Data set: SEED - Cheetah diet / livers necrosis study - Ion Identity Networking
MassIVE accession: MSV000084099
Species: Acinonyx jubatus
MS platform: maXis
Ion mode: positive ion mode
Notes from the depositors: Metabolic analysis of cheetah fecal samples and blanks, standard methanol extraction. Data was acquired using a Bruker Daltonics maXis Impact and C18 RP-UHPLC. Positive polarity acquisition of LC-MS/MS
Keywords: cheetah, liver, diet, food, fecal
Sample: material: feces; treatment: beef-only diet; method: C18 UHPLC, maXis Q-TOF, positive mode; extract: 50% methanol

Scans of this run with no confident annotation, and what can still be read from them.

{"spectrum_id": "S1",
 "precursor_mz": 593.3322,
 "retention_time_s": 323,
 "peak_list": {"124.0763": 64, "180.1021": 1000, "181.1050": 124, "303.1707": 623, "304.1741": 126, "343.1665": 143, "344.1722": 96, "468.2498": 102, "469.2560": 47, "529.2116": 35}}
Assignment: Peaks explained: 343.1665 C19H23N2O4+, 303.1707 C17H23N2O3+, 180.1021 C10H14NO2+. Tentatively Urobilinogen, CCC1=C(C)C(Cc2[nH]c(Cc3[nH]c(CC4NC(=O)C(C)=C4CC)c(C)c3CCC(=O)O)c(CCC(=O)O)c2C)NC1=O (C33H44N4O6, [M+H]+). Class: Tetrapyrroles and derivatives.
Possible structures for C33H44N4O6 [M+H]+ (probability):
  Urobilinogen, CCC1=C(C)C(Cc2[nH]c(Cc3[nH]c(CC4NC(=O)C(C)=C4CC)c(C)c3CCC(=O)O)c(CCC(=O)O)c2C)NC1=O 0.65
  CCC1=C(C)C(Cc2[nH]c(Cc3[nH]c(CC4NC(=O)C(CC)=C4C)c(C)c3CCC(=O)O)c(CCC(=O)O)c2C)NC1=O 0.06
  other 0.29

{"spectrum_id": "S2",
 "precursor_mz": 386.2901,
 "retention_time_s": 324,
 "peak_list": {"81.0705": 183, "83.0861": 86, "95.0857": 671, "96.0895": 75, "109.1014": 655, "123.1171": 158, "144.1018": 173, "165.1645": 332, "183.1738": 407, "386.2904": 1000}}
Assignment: Main product ions: 183.1738 C12H23O+, 165.1645 C12H21+, 109.1014 C8H13+, 95.0857 C7H11+. Ion C21H40NO5+, likely [M+H]+ of C21H39NO5; structure open.

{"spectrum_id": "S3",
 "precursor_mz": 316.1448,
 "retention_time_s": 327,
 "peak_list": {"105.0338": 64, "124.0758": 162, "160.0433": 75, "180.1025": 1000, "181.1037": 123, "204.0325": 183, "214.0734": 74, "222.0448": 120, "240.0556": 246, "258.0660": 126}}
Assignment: Reads as calcium adduct ion (CaC13H26NO5+).

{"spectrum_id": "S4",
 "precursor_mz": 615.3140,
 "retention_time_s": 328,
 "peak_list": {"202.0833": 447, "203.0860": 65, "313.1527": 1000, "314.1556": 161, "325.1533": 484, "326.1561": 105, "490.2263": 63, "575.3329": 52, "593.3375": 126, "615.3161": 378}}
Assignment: Assigned ions: 325.1533 C17H22N2NaO3+, 313.1527 C16H22N2NaO3+. Likely Urobilinogen, CCC1=C(C)C(Cc2[nH]c(Cc3[nH]c(CC4NC(=O)C(C)=C4CC)c(C)c3CCC(=O)O)c(CCC(=O)O)c2C)NC1=O (C33H44N4O6, [M+Na]+).
Possible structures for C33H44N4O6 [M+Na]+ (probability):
  Urobilinogen, CCC1=C(C)C(Cc2[nH]c(Cc3[nH]c(CC4NC(=O)C(C)=C4CC)c(C)c3CCC(=O)O)c(CCC(=O)O)c2C)NC1=O 0.71
  CCC1=C(C)C(Cc2[nH]c(Cc3[nH]c(CC4NC(=O)C(CC)=C4C)c(C)c3CCC(=O)O)c(CCC(=O)O)c2C)NC1=O 0.08
  other 0.21

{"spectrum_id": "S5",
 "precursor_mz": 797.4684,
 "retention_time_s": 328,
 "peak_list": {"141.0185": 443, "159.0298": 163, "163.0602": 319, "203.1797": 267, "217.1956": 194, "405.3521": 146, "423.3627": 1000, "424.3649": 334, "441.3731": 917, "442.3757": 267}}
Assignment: Peaks explained: 441.3731 C30H49O2+, 423.3627 C30H47O+, 163.0602 C6H11O5+, 141.0185 C6H5O4+. [M+H]+ of C42H68O14; a weak lead is Soyasaponin III, CC1(C)CC(O)C2(C)CCC3(C)C(=CCC4C5(C)CCC(OC6OC(C(=O)O)C(O)C(O)C6OC6OC(CO)C(O)C(O)C6O)C(C)(CO)C5CCC43C)C2C1 or something close to it.
Possible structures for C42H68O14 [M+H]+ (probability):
  Soyasaponin III, CC1(C)CC(O)C2(C)CCC3(C)C(=CCC4C5(C)CCC(OC6OC(C(=O)O)C(O)C(O)C6OC6OC(CO)C(O)C(O)C6O)C(C)(CO)C5CCC43C)C2C1 0.69
  CC1(C)CC2C3=CCC4C5(C)CCC(OC6OC(C(=O)O)C(O)C(O)C6OC6OC(CO)C(O)C(O)C6O)C(C)(CO)C5CCC4(C)C3(C)CCC2(C)CC1O 0.07
  other 0.24

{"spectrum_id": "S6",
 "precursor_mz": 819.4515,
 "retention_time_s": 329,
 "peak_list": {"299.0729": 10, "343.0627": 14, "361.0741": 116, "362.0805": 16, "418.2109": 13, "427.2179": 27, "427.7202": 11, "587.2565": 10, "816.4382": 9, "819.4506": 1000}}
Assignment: Peaks explained: 427.2179 C18H35O11+, 361.0741 C12H18NaO11+, 343.0627 C12H16NaO10+, 299.0729 C11H16NaO8+. [M+Na]+ of C42H68O14; a weak lead is Soyasaponin III, CC1(C)CC(O)C2(C)CCC3(C)C(=CCC4C5(C)CCC(OC6OC(C(=O)O)C(O)C(O)C6OC6OC(CO)C(O)C(O)C6O)C(C)(CO)C5CCC43C)C2C1 or something close to it.
Possible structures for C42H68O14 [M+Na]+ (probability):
  Soyasaponin III, CC1(C)CC(O)C2(C)CCC3(C)C(=CCC4C5(C)CCC(OC6OC(C(=O)O)C(O)C(O)C6OC6OC(CO)C(O)C(O)C6O)C(C)(CO)C5CCC43C)C2C1 0.52
  CC1(C)CC2C3=CCC4C5(C)CCC(OC6OC(C(=O)O)C(O)C(O)C6OC6OC(CO)C(O)C(O)C6O)C(C)(CO)C5CCC4(C)C3(C)CCC2(C)CC1O 0.06
  CC1(C)CCC2(CO)C(O)CC3(C)C(=CCC4C5(C)CCC(OC6OC(C(=O)O)C(O)C(O)C6OC6OC(CO)C(O)C(O)C6O)C(C)(C)C5CCC43C)C2C1 0.06
  other 0.36

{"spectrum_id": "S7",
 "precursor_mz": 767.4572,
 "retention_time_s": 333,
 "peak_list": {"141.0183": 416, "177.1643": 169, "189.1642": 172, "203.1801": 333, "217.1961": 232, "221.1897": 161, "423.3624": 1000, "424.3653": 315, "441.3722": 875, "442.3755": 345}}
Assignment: Peaks explained: 441.3722 C30H49O2+, 423.3624 C30H47O+, 203.1801 C15H23+, 141.0183 C6H5O4+. [M+H]+ of C41H66O13; probably Soyasaponin IV, CC1(C)CC(O)C2(C)CCC3(C)C(=CCC4C5(C)CCC(OC6OC(C(=O)O)C(O)C(O)C6OC6OCC(O)C(O)C6O)C(C)(CO)C5CCC43C)C2C1 or a near isomer.
Possible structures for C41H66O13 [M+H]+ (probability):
  Soyasaponin IV, CC1(C)CC(O)C2(C)CCC3(C)C(=CCC4C5(C)CCC(OC6OC(C(=O)O)C(O)C(O)C6OC6OCC(O)C(O)C6O)C(C)(CO)C5CCC43C)C2C1 0.31
  CC1(C)CC(O)C2(C)CCC3(C)C(=CCC4C5(C)CCC(OC6OC(C(=O)O)C(O)C(O)C6OC6OC(CO)C(O)C6O)C(C)(CO)C5CCC43C)C2C1 0.05
  other 0.64

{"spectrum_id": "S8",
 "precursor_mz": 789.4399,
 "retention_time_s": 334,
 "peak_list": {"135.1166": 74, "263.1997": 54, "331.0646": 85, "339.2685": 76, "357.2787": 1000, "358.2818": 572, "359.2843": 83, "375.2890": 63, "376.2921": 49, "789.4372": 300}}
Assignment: Fragments: 357.2787 C24H37O2+, 339.2685 C24H35O+, 331.0646 C11H16NaO10+. Tentative composition C41H66NaO13+.

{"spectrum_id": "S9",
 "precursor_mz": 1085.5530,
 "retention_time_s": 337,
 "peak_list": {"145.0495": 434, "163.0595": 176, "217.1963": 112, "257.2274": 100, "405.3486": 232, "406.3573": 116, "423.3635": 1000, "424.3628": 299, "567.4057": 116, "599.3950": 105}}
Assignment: Peaks explained: 599.3950 C36H55O7+, 423.3635 C30H47O+, 163.0595 C6H11O5+, 145.0495 C6H9O4+. [M+H]+ of C54H84O22; a weak lead is CC1=C(O)C(=O)CC(OC2CC(C)(C)CC3C4=CCC5C6(C)CCC(OC7OC(C(=O)O)C(O)C(O)C7OC7OC(CO)C(O)C(O)C7OC7OC(CO)C(O)C(O)C7O)C(C)(CO)C6CCC5(C)C4(C)CCC23C)O1 or something close to it. Class: Prenol lipids.
Possible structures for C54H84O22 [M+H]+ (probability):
  CC1=C(O)C(=O)CC(OC2CC(C)(C)CC3C4=CCC5C6(C)CCC(OC7OC(C(=O)O)C(O)C(O)C7OC7OC(CO)C(O)C(O)C7OC7OC(CO)C(O)C(O)C7O)C(C)(CO)C6CCC5(C)C4(C)CCC23C)O1 0.69
  CC1=C(O)C(=O)CC(OC23CCC(C)(C)CC2C2=CCC4C5(C)CCC(OC6OC(C(=O)O)C(O)C(O)C6OC6OC(CO)C(O)C(O)C6OC6OC(CO)C(O)C(O)C6O)C(C)(CO)C5CCC4(C)C2(C)CC3C)O1 0.07
  other 0.24

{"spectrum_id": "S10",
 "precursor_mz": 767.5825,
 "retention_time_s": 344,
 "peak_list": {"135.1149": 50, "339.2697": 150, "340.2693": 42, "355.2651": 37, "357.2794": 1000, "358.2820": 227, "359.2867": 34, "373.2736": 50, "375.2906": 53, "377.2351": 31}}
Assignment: [M+H]+ of C48H78O7; a weak lead is CC(CCC(=O)OC1CCC2(C)C(CCC3C2CC(O)C2(C)C(C(C)CCC(=O)O)CCC32)C1)C1CCC2C3CCC4CC(O)CCC4(C)C3CC(O)C12C or something close to it.
Possible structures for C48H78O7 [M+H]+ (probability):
  CC(CCC(=O)OC1CCC2(C)C(C1)CC(O)C1C2CCC2(C)C(C(C)CCC(=O)O)CCC12)C1CCC2C3C(O)CC4CC(O)CCC4(C)C3CCC12C 0.12
  CC(CCC(=O)OC1CCC2(C)C(CCC3C2CC(O)C2(C)C(C(C)CCC(=O)O)CCC32)C1)C1CCC2C3CCC4CC(O)CCC4(C)C3CC(O)C12C 0.08
  CC(CCC(=O)O)C1CCC2C3C(O)CC4CC(OC(=O)CCC(C)C5CCC6C7CCC8CC(O)CCC8(C)C7CC(O)C56C)CCC4(C)C3CCC12C 0.03
  CC(CCC(=O)OC1CCC2(C)C(C1)CC(O)C1C2CCC2(C)C(C(C)CCC(=O)O)CCC12)C1CCC2C3CC(O)C4CC(O)CCC4(C)C3CCC12C 0.03
  CC(CCC(=O)OC1CC2CC(O)CCC2(C)C2CCC3(C)C(C(C)CCC(=O)O)CCC3C12)C1CCC2C3C(O)CC4CC(O)CCC4(C)C3CCC12C 0.03
  other 0.71

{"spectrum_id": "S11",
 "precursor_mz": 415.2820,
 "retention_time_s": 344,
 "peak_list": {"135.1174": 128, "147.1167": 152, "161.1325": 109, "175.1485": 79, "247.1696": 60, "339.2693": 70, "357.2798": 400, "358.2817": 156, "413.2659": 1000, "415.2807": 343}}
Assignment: Main product ions: 357.2798 C24H37O2+, 161.1325 C12H17+, 147.1167 C11H15+, 135.1174 C10H15+. Composition C24H40NaO4+; not identified further.

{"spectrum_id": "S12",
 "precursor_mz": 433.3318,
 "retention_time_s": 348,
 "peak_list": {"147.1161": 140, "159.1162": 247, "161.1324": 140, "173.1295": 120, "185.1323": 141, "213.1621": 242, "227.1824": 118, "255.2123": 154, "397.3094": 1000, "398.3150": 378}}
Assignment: Composition C27H45O4+; not identified further. Class: Steroids and steroid derivatives. This scan alone may not settle the call.

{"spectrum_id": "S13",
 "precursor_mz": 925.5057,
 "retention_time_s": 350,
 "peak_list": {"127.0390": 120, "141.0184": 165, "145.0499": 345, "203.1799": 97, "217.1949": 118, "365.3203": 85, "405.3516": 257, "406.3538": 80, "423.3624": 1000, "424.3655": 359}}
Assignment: Fragments with one fitting formula: 145.0499 C6H9O4+, 141.0184 C6H5O4+, 127.0390 C6H7O3+.

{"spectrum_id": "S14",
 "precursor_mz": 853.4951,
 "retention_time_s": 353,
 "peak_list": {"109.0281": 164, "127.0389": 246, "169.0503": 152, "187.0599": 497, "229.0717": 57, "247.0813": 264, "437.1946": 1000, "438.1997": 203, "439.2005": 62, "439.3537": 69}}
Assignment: Ion C45H73O15+, likely [M+H]+ of C45H72O15; structure open. Class: Prenol lipids.

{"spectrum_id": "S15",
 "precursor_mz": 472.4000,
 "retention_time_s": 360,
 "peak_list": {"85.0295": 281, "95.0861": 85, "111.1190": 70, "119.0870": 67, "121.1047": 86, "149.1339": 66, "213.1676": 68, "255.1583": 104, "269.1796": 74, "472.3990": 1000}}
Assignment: Tentative composition C27H54NO5+. This scan alone may not settle the call.

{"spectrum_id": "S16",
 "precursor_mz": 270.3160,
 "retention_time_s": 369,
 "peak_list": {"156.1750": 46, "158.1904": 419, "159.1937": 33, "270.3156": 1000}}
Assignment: Fragment formulas: 158.1904 C10H24N+, 156.1750 C10H22N+. Likely Dimethyldioctylammonium, CCCCCCCC[N+](C)(C)CCCCCCCC (C18H40N, [M]+). Class: Organonitrogen compounds.
Possible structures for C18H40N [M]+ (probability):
  Dimethyldioctylammonium, CCCCCCCC[N+](C)(C)CCCCCCCC 0.83
  other 0.17

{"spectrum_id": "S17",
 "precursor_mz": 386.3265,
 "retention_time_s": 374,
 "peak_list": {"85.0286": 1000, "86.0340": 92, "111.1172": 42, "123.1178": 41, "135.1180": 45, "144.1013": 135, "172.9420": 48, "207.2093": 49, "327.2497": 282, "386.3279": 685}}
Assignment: Composition C22H44NO4+; not identified further. This scan alone may not settle the call.

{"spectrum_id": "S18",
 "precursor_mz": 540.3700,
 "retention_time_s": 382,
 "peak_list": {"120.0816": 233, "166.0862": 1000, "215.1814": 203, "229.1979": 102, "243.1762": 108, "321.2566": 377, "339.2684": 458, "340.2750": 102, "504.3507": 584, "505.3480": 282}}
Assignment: Main product ions: 339.2684 C24H35O+, 166.0862 C9H12NO2+, 120.0816 C8H10N+. Likely Phe-DCA, CC(CCC(=O)NC(Cc1ccccc1)C(=O)O)C1CCC2C3CCC4CC(O)CCC4(C)C3CC(O)C12C (C33H49NO5, [M+H]+).

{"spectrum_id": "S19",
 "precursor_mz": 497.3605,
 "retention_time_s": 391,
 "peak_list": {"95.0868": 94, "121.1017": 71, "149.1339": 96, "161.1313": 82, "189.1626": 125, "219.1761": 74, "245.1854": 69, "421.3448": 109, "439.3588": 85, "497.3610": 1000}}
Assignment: Tentative composition C30H50NaO4+. This scan alone may not settle the call.

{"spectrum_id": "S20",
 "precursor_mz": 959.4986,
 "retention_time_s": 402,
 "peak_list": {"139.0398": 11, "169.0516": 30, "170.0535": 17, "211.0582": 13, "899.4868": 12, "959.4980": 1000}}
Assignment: Tentative composition C49H76NaO17+. This scan alone may not settle the call.

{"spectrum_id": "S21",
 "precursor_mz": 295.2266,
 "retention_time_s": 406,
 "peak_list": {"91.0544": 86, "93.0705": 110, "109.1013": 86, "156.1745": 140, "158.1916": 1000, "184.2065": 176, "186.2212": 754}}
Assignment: Tentative composition C18H31O3+. This scan alone may not settle the call. Some main peaks are unassigned, so the spectrum may be mixed.

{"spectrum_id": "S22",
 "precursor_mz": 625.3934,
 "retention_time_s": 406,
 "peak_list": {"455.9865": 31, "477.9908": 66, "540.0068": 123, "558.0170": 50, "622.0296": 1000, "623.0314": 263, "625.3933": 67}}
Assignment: Tentative composition C34H57O10+. The call may need more than this one scan. Some main peaks are unassigned, so the spectrum may be mixed.

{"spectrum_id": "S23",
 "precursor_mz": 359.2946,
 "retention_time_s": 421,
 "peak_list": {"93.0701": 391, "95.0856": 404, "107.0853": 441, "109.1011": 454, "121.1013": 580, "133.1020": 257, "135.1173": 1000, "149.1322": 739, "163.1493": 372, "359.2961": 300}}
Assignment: Peaks explained: 149.1322 C11H17+, 135.1173 C10H15+, 121.1013 C9H13+. Tentatively Lithocholic acid, CC(CCC(=O)O)C1CCC2C3CCC4CC(O)CCC4(C)C3CCC12C (C24H40O3, [M+H-H2O]+).
Possible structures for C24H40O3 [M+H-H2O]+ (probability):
  Lithocholic acid, CC(CCC(=O)O)C1CCC2C3CCC4CC(O)CCC4(C)C3CCC12C 0.60
  CC(CCC(=O)O)C1CCC2C3CCC4CCCC(O)C4(C)C3CCC12C 0.04
  7alpha-Hydroxy-5beta-cholan-24-oic Acid, CC(CCC(=O)O)C1CCC2C3C(O)CC4CCCCC4(C)C3CCC12C 0.03
  other 0.33

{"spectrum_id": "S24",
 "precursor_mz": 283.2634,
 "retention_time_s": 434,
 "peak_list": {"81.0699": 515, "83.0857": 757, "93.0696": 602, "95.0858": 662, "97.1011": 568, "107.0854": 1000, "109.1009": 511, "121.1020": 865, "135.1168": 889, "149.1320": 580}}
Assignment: Assigned ions: 135.1168 C10H15+, 121.1020 C9H13+, 107.0854 C8H11+. Ion C18H35O2+, likely [M+H]+ of C18H34O2; structure open. Class: Fatty Acyls.

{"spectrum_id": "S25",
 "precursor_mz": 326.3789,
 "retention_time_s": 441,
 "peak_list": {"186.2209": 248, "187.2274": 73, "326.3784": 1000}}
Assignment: [M]+ of C22H48N: Didecyl-dimethylammonium, CCCCCCCCCC[N+](C)(C)CCCCCCCCCC, or an isomer much like it. Class: Organonitrogen compounds.
Possible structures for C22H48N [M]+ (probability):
  Didecyl-dimethylammonium, CCCCCCCCCC[N+](C)(C)CCCCCCCCCC 0.96
  other 0.04

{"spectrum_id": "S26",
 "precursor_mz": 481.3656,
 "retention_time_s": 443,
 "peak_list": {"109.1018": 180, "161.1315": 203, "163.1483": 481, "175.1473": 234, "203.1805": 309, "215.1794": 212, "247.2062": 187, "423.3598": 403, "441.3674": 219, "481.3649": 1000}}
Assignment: Fragments: 423.3598 C28H48NaO+, 203.1805 C15H23+, 175.1473 C13H19+, 163.1483 C12H19+. Ion C30H50NaO3+, likely [M+Na]+ of C30H50O3; structure open.

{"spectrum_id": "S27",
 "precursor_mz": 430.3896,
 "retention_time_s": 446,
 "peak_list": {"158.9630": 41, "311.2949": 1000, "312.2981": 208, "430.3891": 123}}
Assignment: [M]+ of C25H52NO4; a weak lead is bis(2-hydroxyethyl)-methyl-(2-octadecanoyloxyethyl)azanium, CCCCCCCCCCCCCCCCCC(=O)OCC[N+](C)(CCO)CCO or something close to it.
Possible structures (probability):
  bis(2-hydroxyethyl)-methyl-(2-octadecanoyloxyethyl)azanium, CCCCCCCCCCCCCCCCCC(=O)OCC[N+](C)(CCO)CCO as [M]+ 0.62
  2-(2-prop-2-enoxyethoxy)ethyl octadecanoate, C=CCOCCOCCOC(=O)CCCCCCCCCCCCCCCCC as [M+NH4]+ 0.04
  2-[2-[2-(methylamino)ethoxy]ethoxy]ethyl octadecanoate, CCCCCCCCCCCCCCCCCC(=O)OCCOCCOCCNC as [M+H]+ 0.03
  other 0.31

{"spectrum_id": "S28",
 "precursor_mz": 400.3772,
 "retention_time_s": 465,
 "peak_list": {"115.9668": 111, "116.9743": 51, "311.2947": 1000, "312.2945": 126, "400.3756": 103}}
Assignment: Tentative composition C24H50NO3+.
Possible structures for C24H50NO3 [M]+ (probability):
  2-hydroxyethyl-dimethyl-(2-octadecanoyloxyethyl)azanium, CCCCCCCCCCCCCCCCCC(=O)OCC[N+](C)(C)CCO 0.42
  other 0.58

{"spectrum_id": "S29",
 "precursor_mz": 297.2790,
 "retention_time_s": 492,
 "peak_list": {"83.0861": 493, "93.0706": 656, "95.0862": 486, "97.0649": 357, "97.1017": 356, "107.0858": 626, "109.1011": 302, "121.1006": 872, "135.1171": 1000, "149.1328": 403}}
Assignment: Main product ions: 135.1171 C10H15+, 121.1006 C9H13+, 107.0858 C8H11+, 95.0862 C7H11+, 93.0706 C7H9+, 83.0861 C6H11+. Ion C19H37O2+, likely [M+H]+ of C19H36O2; structure open.

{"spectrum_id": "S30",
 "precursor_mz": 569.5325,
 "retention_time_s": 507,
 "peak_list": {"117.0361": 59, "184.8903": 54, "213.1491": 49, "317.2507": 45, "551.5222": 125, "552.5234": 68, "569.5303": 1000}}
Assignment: Reads as inorganic or metal-containing ion. This scan alone may not settle the call.
